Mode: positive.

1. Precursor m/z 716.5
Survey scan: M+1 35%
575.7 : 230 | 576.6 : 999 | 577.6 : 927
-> Composition C39H75NO8P+; not identified further. A better scan would help confirm this. RT = 96.6 min CE 35.

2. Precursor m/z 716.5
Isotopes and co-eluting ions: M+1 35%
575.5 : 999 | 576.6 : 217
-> C39H75NO8P+; most likely C39H74NO8P as [M+H]+. No structure assigned. Class: Glycerophospholipids. RT = 96.7 min CE 35.

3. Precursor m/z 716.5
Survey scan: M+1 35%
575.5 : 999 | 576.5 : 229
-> Composition C39H75NO8P+; not identified further. Class: Glycerophospholipids. A better scan would help confirm this. RT = 96.7 min CE 35.

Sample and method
Listed for the study as a whole: food metagenome, blank sample
MS platform: LTQ-FT (Thermo Fisher Scientific)
Sample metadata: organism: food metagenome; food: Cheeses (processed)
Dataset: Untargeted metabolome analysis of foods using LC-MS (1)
